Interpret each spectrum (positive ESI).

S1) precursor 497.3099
443.278 100 C27H39O5+
425.268 79 C27H37O4+
497.309 78 precursor
283.169 38
407.255 37
371.220 36
461.290 34 C27H41O6+
125.096 33 C8H13O+
351.195 31
369.206 22
143.107 21 C8H15O2+
99.081 21 C6H11O+
301.179 21
385.235 19
85.065 18 C5H9O+
389.246 17
195.138 17 C12H19O2+
113.060 16 C6H9O2+
249.150 16
311.200 16
81.070 15 C6H9+
343.226 14
C27H45O8+; most likely C27H44O8 as [M+H]+. No structure assigned. Class: Steroids and steroid derivatives. Estimated probability 0.85. Elutes at 4.0 min.
Ranked candidates for C27H44O8 [M+H]+: Turkesterone, CC(C)(O)CCC(O)C(C)(O)C1CCC2(O)C3=CC(=O)C4CC(O)C(O)CC4(C)C3C(O)CC12C: 0.10; CC(C)(O)CCC(O)C(C)(O)C1CCC2(O)C3=CC(=O)C4(O)CC(O)C(O)CC4(C)C3CCC12C: 0.06; other: 0.84

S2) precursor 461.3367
83.050 100 C5H7O+
430.294 95 C26H40NO4+
312.232 71 C21H30NO+
330.242 69 C21H32NO2+
412.284 65 C26H38NO3+
394.273 41 C26H36NO2+
461.336 38 precursor
348.253 31 C21H34NO3+
376.263 25 C26H34NO+
295.205 23
294.221 20
100.076 16 C5H10NO+
277.195 13
202.122 10 C13H16NO+
425.267 7
283.205 6 C20H27O+
443.276 6
120.081 6 C8H10N+
177.054 6 C10H9O3+
407.257 5
175.148 4 C13H19+
313.216 4 C21H29O2+
C27H45N2O4+; most likely C27H44N2O4 as [M+H]+. No structure assigned. Estimated probability 0.83. Elutes at 4.1 min.

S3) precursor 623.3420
461.289 100 C27H41O6+
407.257 58
425.268 50 C27H37O4+
443.278 50 C27H39O5+
389.248 23
85.029 23 C4H5O2+
149.133 15 C11H17+
281.154 13 C19H21O2+
369.207 12 C23H29O4+
293.138 12 C16H21O5+
415.284 12 C26H39O4+
351.195 11
265.155 11
299.164 9 C19H23O3+
333.183 8
177.055 8 C10H9O3+
379.260 8
367.224 7
297.150 7
329.214 6
279.171 6
216.906 6
C33H51O11+; most likely C33H50O11 as [M+H]+. No structure assigned. Estimated probability 0.89. Elutes at 4.0 min.

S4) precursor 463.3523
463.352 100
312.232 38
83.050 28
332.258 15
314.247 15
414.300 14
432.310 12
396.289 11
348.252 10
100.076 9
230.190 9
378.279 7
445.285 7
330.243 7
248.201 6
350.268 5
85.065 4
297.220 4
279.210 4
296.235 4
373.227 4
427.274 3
Precursor loses CH5N to 432.310. Ranked ion formulas (unconfirmed): C27H47N2O4+ (73% of fragment height). If right, neutral C27H46N2O4, [M+H]+. If C27H47N2O4+: main product ions: 432.310 C26H42NO4+, 414.300 C26H40NO3+, 396.289 C26H38NO2+, 378.279 C26H36NO+, 348.252 C21H34NO3+, 332.258 C21H34NO2+, 330.243 C21H32NO2+, 314.247 C21H32NO+, 248.201 C16H26NO+, 230.190 C16H24N+, 100.076 C5H10NO+, 85.065 C5H9O+, 83.050 C5H7O+. Elutes at 4.0 min.

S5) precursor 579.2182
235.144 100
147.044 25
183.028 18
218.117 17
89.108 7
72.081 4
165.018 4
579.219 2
Fragments with one fitting formula: 89.108 C4H13N2+. Ranked ion formulas (unconfirmed): C27H35N2O12+ (93% of fragment height). Elutes at 3.9 min.

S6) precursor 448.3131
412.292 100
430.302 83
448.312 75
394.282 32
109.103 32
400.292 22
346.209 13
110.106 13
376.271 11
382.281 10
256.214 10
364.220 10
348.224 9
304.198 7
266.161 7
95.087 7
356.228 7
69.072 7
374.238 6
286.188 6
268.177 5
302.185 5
The ion is C27H43O5+. The selected precursor is its M+1 isotope peak. Elutes at 4.5 min.

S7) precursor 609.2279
265.154 100 C14H21N2O3+
177.054 49 C10H9O3+
183.028 19 C8H7O5+
248.128 10 C14H18NO3+
89.108 5 C4H13N2+
165.018 4
72.081 3
115.087 3
Ion formula probably C28H37N2O13+. Another ion of the same compound would help confirm this. Estimated probability 0.73. Elutes at 4.0 min.

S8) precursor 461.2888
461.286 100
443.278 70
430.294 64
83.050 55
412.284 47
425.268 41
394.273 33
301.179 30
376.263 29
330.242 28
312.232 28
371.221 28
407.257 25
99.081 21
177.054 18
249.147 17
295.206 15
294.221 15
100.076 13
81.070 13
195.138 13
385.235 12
Precursor loses H2O to 443.278, 2 H2O to 425.268, 3 H2O to 407.257. Fragments with one fitting formula: 100.076 C5H10NO+, 99.081 C6H11O+, 83.050 C5H7O+, 81.070 C6H9+. Elutes at 4.0 min.

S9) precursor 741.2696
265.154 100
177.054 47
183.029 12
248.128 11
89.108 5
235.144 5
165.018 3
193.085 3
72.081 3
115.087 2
Ranked ion formulas (unconfirmed): C33H45N2O17+ (90% of fragment height). If C33H45N2O17+: fragment formulas: 265.154 C14H21N2O3+, 248.128 C14H18NO3+, 235.144 C13H19N2O2+, 183.029 C8H7O5+, 177.054 C10H9O3+, 89.108 C4H13N2+. Elutes at 3.9 min.

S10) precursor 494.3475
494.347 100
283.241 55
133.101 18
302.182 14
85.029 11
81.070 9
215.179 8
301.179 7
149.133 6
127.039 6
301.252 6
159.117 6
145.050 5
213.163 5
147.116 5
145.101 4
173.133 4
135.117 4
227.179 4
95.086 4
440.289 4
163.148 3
Ranked ion formulas (unconfirmed): C28H48NO6+ (76% of fragment height). If C28H48NO6+: fragment formulas: 301.252 C21H33O+, 283.241 C21H31+, 227.179 C17H23+, 215.179 C16H23+, 213.163 C16H21+, 173.133 C13H17+, 163.148 C12H19+, 159.117 C12H15+, 149.133 C11H17+, 147.116 C11H15+, 145.101 C11H13+, 145.050 C6H9O4+, 135.117 C10H15+, 133.101 C10H13+, 127.039 C6H7O3+, 95.086 C7H11+, 85.029 C4H5O2+, 81.070 C6H9+. Elutes at 4.3 min.

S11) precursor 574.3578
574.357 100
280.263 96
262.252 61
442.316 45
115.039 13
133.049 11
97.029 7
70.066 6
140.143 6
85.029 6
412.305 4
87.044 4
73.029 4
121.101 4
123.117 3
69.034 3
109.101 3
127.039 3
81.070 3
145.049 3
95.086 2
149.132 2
Precursor loses C5H8O4 to 442.316. Ranked ion formulas (unconfirmed): C29H52NO10+ (87% of fragment height). If C29H52NO10+: fragments: 442.316 C24H44NO6+, 412.305 C23H42NO5+, 280.263 C18H34NO+, 262.252 C18H32N+, 133.049 C5H9O4+, 121.101 C9H13+, 115.039 C5H7O3+, 97.029 C5H5O2+, 87.044 C4H7O2+, 85.029 C4H5O2+, 73.029 C3H5O2+. Elutes at 4.3 min.

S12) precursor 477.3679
477.368 100 precursor
312.231 14
83.050 12 C5H7O+
332.258 8 C21H34NO2+
314.247 6 C21H32NO+
414.299 6 C26H40NO3+
432.310 5 C26H42NO4+
396.289 4 C26H38NO2+
100.076 4 C5H10NO+
230.190 3 C16H24N+
348.252 3 C21H34NO3+
378.278 3
350.268 2 C21H36NO3+
330.241 2
296.237 2
248.200 2 C16H26NO+
279.211 1
297.222 1
85.065 1 C5H9O+
177.163 1 C13H21+
213.163 1 C16H21+
266.211 1 C16H28NO2+
Ion formula probably C28H49N2O4+. Class: Steroids and steroid derivatives. Estimated probability 0.77. Elutes at 4.0 min.

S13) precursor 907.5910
301.179 100 C19H25O3+
445.294 80 C27H41O5+
427.284 64 C27H39O4+
463.305 41 C27H43O6+
409.273 41 C27H37O3+
99.081 33 C6H11O+
303.195 21 C19H27O3+
143.106 16 C8H15O2+
317.212 12 C20H29O3+
329.210 11 C21H29O3+
81.070 11 C6H9+
125.096 10 C8H13O+
353.210 9 C23H29O3+
283.169 8 C19H23O2+
127.112 5 C8H15O+
371.221 5 C23H31O4+
299.164 5 C19H23O3+
109.101 4
335.200 3
299.201 3
391.261 3
209.117 2
Ion formula probably C54H83O11+. Another ion of the same compound would help confirm this. Estimated probability 0.89. Elutes at 4.4 min.

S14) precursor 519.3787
519.378 100 precursor
312.232 26 C21H30NO+
83.050 14 C5H7O+
100.076 13 C5H10NO+
396.289 10
414.299 8 C26H40NO3+
213.163 8 C16H21+
297.221 7 C21H29O+
279.210 6 C21H27+
330.242 6 C21H32NO2+
314.247 5 C21H32NO+
378.279 5
230.189 3 C16H24N+
231.174 2 C16H23O+
85.065 2 C5H9O+
296.237 2 C21H30N+
202.122 2
228.138 2 C15H18NO+
131.085 2 C10H11+
188.106 2
55.055 2 C4H7+
157.101 1 C12H13+
C30H51N2O5+; most likely C30H50N2O5 as [M+H]+. No structure assigned. Class: Steroids and steroid derivatives. Estimated probability 0.76. Elutes at 4.5 min.

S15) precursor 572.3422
572.342 100 precursor
260.237 97 C18H30N+
278.247 77 C18H32NO+
440.300 37 C24H42NO6+
243.210 21 C18H27+
133.101 16 C10H13+
137.060 14 C8H9O2+
163.075 11 C10H11O2+
187.148 11 C14H19+
115.039 10 C5H7O3+
70.066 9 C4H8N+
167.070 8 C9H11O3+
138.127 7 C9H16N+
173.132 7 C13H17+
140.144 6 C9H18N+
73.029 6 C3H5O2+
147.117 6 C11H15+
357.169 5
161.132 5 C12H17+
325.142 5
121.101 4 C9H13+
133.049 4
Ion formula probably C29H50NO10+. Estimated probability 0.51. Elutes at 4.4 min.

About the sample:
Source: Sarcococca ruscifolia
MS platform: Orbitrap Fusion
Setting: botanical garden, adult live plants
Material: stem
Project: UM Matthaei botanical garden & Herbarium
